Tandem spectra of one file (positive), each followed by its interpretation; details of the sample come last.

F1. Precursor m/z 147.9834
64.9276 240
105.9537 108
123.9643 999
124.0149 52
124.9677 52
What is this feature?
Likely inorganic or metal-containing ion. Estimated probability 0.80. It comes off at 6.2 min.

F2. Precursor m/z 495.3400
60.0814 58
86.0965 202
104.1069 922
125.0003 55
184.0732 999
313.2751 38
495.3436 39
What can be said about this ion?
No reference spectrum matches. No formula scored well. Small ions: 104.1069 C5H14NO+, 86.0965 C5H12N+. It comes off at 6.2 min.

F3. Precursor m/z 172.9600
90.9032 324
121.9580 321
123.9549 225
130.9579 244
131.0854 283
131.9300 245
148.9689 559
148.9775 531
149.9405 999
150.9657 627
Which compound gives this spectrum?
Likely inorganic or metal-containing ion. Estimated probability 0.80. It comes off at 6.3 min.

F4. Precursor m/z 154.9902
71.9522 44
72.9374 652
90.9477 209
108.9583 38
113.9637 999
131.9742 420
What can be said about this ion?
Likely inorganic or metal-containing ion. Estimated probability 0.80. It comes off at 6.3 min.

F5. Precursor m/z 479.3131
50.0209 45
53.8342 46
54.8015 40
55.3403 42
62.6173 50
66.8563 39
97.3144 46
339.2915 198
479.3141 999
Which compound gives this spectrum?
The ion is C29H44NaO4+. Another ion of the same compound would help confirm this. It comes off at 6.3 min.

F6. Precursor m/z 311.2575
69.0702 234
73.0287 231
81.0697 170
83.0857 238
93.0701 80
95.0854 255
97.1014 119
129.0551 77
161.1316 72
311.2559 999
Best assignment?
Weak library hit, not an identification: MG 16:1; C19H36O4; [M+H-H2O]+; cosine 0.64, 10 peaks. Candidate ion formulas, none certain: C19H35O3+ (score 0.86, explains 74%). If C19H35O3+: fragment formulas: 161.1316 C12H17+, 129.0551 C6H9O3+, 97.1014 C7H13+, 95.0854 C7H11+, 93.0701 C7H9+, 83.0857 C6H11+, 81.0697 C6H9+, 73.0287 C3H5O2+, 69.0702 C5H9+. It comes off at 6.4 min.

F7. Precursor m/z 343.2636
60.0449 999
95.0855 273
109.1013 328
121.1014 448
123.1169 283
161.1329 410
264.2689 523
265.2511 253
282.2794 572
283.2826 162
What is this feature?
The ion is C23H35O2+. This scan alone may not settle the call. It comes off at 6.4 min.

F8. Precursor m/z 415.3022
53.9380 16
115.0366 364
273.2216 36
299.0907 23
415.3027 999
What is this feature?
Ion formula probably C21H44NaO6+. This scan alone may not settle the call. Estimated probability 0.88. It comes off at 6.4 min.
Fragment ions: 115.0366: C3H8NaO3+; 273.2216: C19H29O+ loss of C2H15NaO5; 415.3027: precursor

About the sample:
Organism or sample type: Rattus
Acquired on: Q Exactive
Preparation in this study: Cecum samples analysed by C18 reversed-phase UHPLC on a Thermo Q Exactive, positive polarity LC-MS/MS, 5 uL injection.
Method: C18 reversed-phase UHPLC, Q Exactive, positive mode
Material: cecum
Dataset: SEED - Rat Cecum
